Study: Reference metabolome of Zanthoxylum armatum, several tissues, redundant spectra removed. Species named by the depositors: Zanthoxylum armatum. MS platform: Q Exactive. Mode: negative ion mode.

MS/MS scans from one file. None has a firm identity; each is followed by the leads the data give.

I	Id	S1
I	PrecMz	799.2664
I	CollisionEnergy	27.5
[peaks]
119.0503;100% <C8H7O->,
120.0536;4%,
163.0400;97% <C9H7O3->,
164.0434;4%,
293.0876;4% <C11H17O9->,
325.0927;14% <C15H17O8->
ID: Tentative composition C36H47O20-. (p = 0.51)

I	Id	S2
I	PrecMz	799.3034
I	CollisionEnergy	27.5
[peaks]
59.0139;66% <C2H3O2->,
71.0138;23% <C3H3O2->,
85.0295;16% <C4H5O2->,
285.1862;28% <C19H25O2->,
287.2019;43% <C19H27O2->,
429.2283;15% <C25H33O6->,
435.2389;19% <C24H35O7->,
447.2390;60% <C25H35O7->,
465.2497;17% <C25H37O8->,
477.2497;27% <C26H37O8->,
489.2496;100% <C27H37O8->,
490.2543;13%,
507.2601;92% <C27H39O9->,
508.2636;15%
ID: Tentative composition C37H51O19-. (p = 0.83)

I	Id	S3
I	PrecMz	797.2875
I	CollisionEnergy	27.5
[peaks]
85.0295;8% <C4H5O2->,
93.0346;12% <C6H5O->,
135.0453;27% <C8H7O2->,
173.0455;39% <C7H9O5->,
179.0350;25% <C9H7O4->,
191.0561;100% <C7H11O6->,
192.0595;4%,
353.0876;49% <C16H17O9->,
354.0916;4%
ID: Tentative composition C37H49O19-. (p = 0.65)

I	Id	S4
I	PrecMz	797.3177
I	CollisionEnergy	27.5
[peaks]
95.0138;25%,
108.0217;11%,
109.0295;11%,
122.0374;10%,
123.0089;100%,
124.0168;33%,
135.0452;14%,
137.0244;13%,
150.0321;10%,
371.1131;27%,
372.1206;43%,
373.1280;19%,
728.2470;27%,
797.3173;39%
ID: Low-mass fragments fit 109.0295 C6H5O2-, 95.0138 C5H3O2-. No confident formula. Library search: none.

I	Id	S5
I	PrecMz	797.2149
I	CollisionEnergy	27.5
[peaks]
59.0138;15% <C2H3O2->,
71.0138;10% <C3H3O2->,
73.0294;15% <C3H5O2->,
101.0244;8% <C4H5O3->,
124.0167;8%,
139.0401;4% <C7H7O3->,
175.0401;5% <C10H7O3->,
191.0560;5% <C7H11O6->,
204.0427;14% <C11H8O4-•>,
219.0662;15% <C12H11O4->,
354.0744;4%,
369.0974;12%,
591.1714;100% <C28H31O14->,
592.1749;19%
ID: Tentative composition C35H41O21-. (p = 0.80)

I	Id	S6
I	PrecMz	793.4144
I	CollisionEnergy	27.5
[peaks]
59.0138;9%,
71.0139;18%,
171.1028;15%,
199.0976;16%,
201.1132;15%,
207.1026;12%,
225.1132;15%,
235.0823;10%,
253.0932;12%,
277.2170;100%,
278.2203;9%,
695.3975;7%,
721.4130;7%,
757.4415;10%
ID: Low-mass fragments fit 171.1028 C9H15O3-, 71.0139 C3H3O2-, 59.0138 C2H3O2-. No confident formula. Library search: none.

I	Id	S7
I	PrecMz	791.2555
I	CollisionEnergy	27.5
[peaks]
61.9883;35%,
109.0295;12% <C6H5O2->,
123.0089;15%,
125.0244;15% <C6H5O3->,
137.0242;19% <C7H5O3->,
140.0115;51% <C6H4O4-•>,
153.0194;13% <C7H5O4->,
359.1132;13%,
371.1132;100%,
387.1083;36% <C20H19O8->,
389.1240;38% <C20H21O8->,
743.2341;64% <C40H39O14- (CH4O2 lost)>,
744.2380;14%,
761.2460;29% <C40H41O15- (CH2O lost)>
ID: Tentative composition C41H43O16-. (p = 0.78)

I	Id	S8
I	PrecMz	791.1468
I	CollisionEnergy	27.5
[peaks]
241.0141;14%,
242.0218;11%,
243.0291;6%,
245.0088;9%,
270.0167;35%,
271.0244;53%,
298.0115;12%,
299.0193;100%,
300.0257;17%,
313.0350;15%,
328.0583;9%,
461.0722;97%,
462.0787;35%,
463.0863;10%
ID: Tentative composition C38H31O19-.

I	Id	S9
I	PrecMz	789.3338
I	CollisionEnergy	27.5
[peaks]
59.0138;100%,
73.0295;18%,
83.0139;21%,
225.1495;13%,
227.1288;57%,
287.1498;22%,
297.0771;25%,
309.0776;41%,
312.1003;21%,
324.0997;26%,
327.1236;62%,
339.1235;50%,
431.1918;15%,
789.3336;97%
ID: Low-mass fragments fit 83.0139 C4H3O2-, 73.0295 C3H5O2-, 59.0138 C2H3O2-. No confident formula. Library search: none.

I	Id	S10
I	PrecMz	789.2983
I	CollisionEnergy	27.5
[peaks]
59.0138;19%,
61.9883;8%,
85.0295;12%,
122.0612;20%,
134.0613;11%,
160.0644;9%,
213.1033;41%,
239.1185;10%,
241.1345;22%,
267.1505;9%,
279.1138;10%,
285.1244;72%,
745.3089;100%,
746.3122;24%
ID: Mass differences fit CO2 to 745.3089. Low-mass fragments fit 122.0612 C7H8NO-, 85.0295 C4H5O2-, 59.0138 C2H3O2-. No confident formula. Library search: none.

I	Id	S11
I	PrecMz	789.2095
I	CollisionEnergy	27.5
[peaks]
59.0138;35% <C2H3O2->,
123.0453;20% <C7H7O2->,
125.0246;21% <C6H5O3->,
167.0349;70% <C8H7O4->,
179.0349;18% <C9H7O4->,
209.0454;100% <C10H9O5->,
221.0456;23% <C11H9O5->,
239.0560;40% <C11H11O6->,
249.0403;69% <C12H9O6->,
279.0509;37% <C13H11O7->,
329.0876;23% <C14H17O9->,
339.0718;38%,
369.0824;83% <C16H17O10->,
459.1145;75% <C19H23O13->
ID: Tentative composition C33H41O22-. (p = 0.61)

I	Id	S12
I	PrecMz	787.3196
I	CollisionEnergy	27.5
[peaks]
59.0138;21% <C2H3O2->,
61.9883;22%,
71.0138;23% <C3H3O2->,
122.0613;31% <C7H8NO->,
134.0612;54% <C8H8NO->,
190.0510;12% <C10H8NO3->,
277.0979;12%,
279.1138;15% <C17H15N2O2->,
305.0931;16% <C18H13N2O3->,
664.2513;100% <C34H38N3O11->,
665.2567;21%,
755.2929;52% <C40H43N4O11- (CH4O lost)>,
756.2977;12%,
787.3196;79% <C41H47N4O12- precursor>
ID: Tentative composition C41H47N4O12-. (p = 0.81)

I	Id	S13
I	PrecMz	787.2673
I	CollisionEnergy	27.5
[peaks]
59.0138;100% <C2H3O2->,
71.0139;8% <C3H3O2->,
73.0294;4%,
85.0295;7% <C4H5O2->,
97.0295;4%,
101.0245;10% <C4H5O3->,
113.0247;3%,
161.0454;3%,
235.1188;19% <C10H19O6->,
277.1294;12% <C12H21O7->,
303.0875;19% <C16H15O6->
ID: Tentative composition C35H47O20-. (p = 0.78)

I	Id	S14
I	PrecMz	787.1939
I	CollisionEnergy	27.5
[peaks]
83.0138;6% <C4H3O2->,
123.0453;13% <C7H7O2->,
145.0143;7% <C5H5O5->,
149.0244;8% <C8H5O3->,
167.0349;40% <C8H7O4->,
179.0350;14% <C9H7O4->,
193.0141;60% <C9H5O5->,
195.0298;19% <C9H7O5->,
207.0298;25% <C10H7O5->,
223.0247;10% <C10H7O6->,
225.0404;12% <C10H9O6->,
313.0564;100% <C13H13O9->,
314.0602;6%,
787.1929;6% <C33H39O22- precursor>
ID: Tentative composition C33H39O22-. (p = 0.87)

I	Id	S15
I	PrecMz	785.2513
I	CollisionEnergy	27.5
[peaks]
59.0138;30% <C2H3O2->,
71.0138;16% <C3H3O2->,
85.0295;4% <C4H5O2->,
89.0245;16% <C3H5O3->,
101.0245;10% <C4H5O3->,
113.0246;5% <C5H5O3->,
119.0351;5% <C4H7O4->,
203.0350;9% <C11H7O4->,
218.0583;12% <C12H10O4-•>,
233.0820;9% <C13H13O4->,
368.0904;3%,
383.1130;4%,
563.1769;100% <C27H31O13->,
564.1808;16%
ID: Tentative composition C35H45O20-. (p = 0.83)

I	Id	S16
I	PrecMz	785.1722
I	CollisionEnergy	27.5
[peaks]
121.0296;100% <C7H5O2->,
122.0331;4%,
209.0455;75% <C10H9O5->,
210.0489;4%,
313.0714;5%,
401.0874;13%
ID: Tentatively O=C(O)c1ccc(C(=O)OCCOC(=O)c2ccc(C(=O)OCCOC(=O)c3ccc(C(=O)OCCOC(=O)c4ccc(C(=O)OCCO)cc4)cc3)cc2)cc1 (C40H34O17, [M-H]-). (p = 0.67).
Structure candidates for C40H34O17 [M-H]-, most likely first: O=C(O)c1ccc(C(=O)OCCOC(=O)c2ccc(C(=O)OCCOC(=O)c3ccc(C(=O)OCCOC(=O)c4ccc(C(=O)OCCO)cc4)cc3)cc2)cc1 (67%) | something else (33%)

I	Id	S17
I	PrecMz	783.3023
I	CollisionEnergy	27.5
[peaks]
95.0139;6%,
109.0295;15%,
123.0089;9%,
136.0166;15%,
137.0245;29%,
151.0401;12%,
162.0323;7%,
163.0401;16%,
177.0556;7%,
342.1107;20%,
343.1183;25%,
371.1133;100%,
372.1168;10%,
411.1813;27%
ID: Low-mass fragments fit 109.0295 C6H5O2-, 95.0139 C5H3O2-. No confident formula. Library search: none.

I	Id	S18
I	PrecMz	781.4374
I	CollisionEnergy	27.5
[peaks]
59.0138;10% <C2H3O2->,
61.9883;4%,
80.9651;7%,
99.0087;6% <C4H3O3->,
181.1235;9% <C11H17O2->,
207.1025;25% <C12H15O3->,
225.1130;52% <C12H17O4->,
243.1237;6% <C12H19O5->,
277.2170;100%,
278.2202;9%,
443.1917;5%,
461.2026;6% <C21H33O11->,
721.4167;21% <C39H61O12- (C2H4O2 lost)>,
722.4194;6%
ID: Tentative composition C41H65O14-. (p = 0.58)

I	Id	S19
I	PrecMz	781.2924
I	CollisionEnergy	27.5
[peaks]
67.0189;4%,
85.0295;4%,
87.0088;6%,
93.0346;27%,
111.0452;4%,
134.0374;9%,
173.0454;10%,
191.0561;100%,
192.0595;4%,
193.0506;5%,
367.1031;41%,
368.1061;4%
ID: Low-mass fragments fit 93.0346 C6H5O-, 87.0088 C3H3O3-. Possible markers: 93.0346 (phenolate). No confident formula. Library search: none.

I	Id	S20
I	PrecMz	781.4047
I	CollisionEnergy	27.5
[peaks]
61.9882;5%,
71.0138;8% <C3H3O2->,
78.9859;7% <CH3O2S->,
79.9573;16%,
80.9652;86% <HO3S->,
94.9809;17% <CH3O3S->,
134.9757;6% <C3H3O4S->,
148.9911;8% <C4H5O4S->,
152.9861;8% <C3H5O5S->,
164.9862;15% <C4H5O5S->,
225.0072;25% <C6H9O7S->,
763.3930;13%,
764.3984;5%,
781.4044;100% <C37H65O15S- precursor>
ID: Likely formula C37H66O15S ([M-H]-, ion C37H65O15S-). (p = 0.77)

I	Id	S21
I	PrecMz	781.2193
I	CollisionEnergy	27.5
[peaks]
57.0345;4%,
60.9930;18% <CHO3->,
88.9880;100% <C2HO4->,
99.0451;8% <C5H7O2->,
125.0244;5% <C6H5O3->,
385.1291;19% <C21H21O7->
ID: Tentative composition C35H41O20-. (p = 0.61)

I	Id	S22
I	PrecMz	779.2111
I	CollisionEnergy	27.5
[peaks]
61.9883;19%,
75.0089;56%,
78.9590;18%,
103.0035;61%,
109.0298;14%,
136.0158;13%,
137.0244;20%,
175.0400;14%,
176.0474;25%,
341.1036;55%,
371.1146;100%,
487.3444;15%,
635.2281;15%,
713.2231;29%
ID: Low-mass fragments fit 109.0298 C6H5O2-, 103.0035 C3H3O4-, 75.0089 C2H3O3-. No confident formula. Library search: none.

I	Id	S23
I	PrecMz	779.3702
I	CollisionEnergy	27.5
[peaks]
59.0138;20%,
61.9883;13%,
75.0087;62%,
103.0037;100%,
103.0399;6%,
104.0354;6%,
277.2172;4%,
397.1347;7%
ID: Low-mass fragments fit 104.0354 C3H6NO3-, 103.0399 C4H7O3-, 103.0037 C3H3O4-, 75.0087 C2H3O3-, 59.0138 C2H3O2-. No confident formula. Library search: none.

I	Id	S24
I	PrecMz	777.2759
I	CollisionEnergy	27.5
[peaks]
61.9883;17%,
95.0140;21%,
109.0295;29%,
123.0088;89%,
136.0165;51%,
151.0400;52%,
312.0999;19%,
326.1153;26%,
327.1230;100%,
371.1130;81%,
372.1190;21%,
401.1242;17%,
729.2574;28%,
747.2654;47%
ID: Mass differences fit CH2O to 747.2654. Low-mass fragments fit 151.0400 C8H7O3-, 109.0295 C6H5O2-, 95.0140 C5H3O2-. No confident formula. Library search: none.

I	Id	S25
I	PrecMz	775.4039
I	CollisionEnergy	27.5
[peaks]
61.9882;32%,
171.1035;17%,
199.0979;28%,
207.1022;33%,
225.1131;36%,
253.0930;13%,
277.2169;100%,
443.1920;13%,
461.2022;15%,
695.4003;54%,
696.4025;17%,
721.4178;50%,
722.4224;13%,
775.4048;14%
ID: Low-mass fragments fit 171.1035 C9H15O3-. No confident formula. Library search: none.

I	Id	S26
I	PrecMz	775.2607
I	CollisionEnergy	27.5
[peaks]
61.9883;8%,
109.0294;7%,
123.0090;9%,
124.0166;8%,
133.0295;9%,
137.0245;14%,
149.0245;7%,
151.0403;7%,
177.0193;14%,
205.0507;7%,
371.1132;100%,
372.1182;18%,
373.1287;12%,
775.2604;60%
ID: Likely formula C41H44O15 ([M-H]-, ion C41H43O15-).

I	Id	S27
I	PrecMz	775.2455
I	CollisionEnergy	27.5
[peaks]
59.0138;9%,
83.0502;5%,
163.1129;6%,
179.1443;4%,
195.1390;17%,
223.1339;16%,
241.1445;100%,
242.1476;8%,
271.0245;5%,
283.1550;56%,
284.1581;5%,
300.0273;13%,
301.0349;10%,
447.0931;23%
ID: Low-mass fragments fit 163.1129 C11H15O-, 59.0138 C2H3O2-. No confident formula. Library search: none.

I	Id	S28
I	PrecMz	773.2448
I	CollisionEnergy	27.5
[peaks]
61.9883;17%,
95.0138;16% <C5H3O2->,
123.0089;65%,
137.0246;15% <C7H5O3->,
197.1183;15% <C11H17O3->,
201.1134;23% <C10H17O4->,
209.1183;43% <C12H17O3->,
253.0928;14% <C9H17O8->,
309.2073;26% <C18H29O4->,
356.0898;22% <C19H16O7-•>,
371.1134;100% <C20H19O7->,
372.1161;13%,
743.2344;67% <C40H39O14- (CH2O lost)>,
744.2349;15%
ID: Tentative composition C41H41O15-. (p = 0.66)

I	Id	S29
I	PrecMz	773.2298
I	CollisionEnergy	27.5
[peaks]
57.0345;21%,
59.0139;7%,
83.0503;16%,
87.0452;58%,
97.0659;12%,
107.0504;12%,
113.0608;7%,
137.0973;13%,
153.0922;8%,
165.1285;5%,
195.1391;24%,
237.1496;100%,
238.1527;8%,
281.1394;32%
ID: Low-mass fragments fit 165.1285 C11H17O-, 137.0973 C9H13O-, 113.0608 C6H9O2-, 107.0504 C7H7O-, 97.0659 C6H9O-, 87.0452 C4H7O2-, 83.0503 C5H7O-, 59.0139 C2H3O2-, 57.0345 C3H5O-. No confident formula. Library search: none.
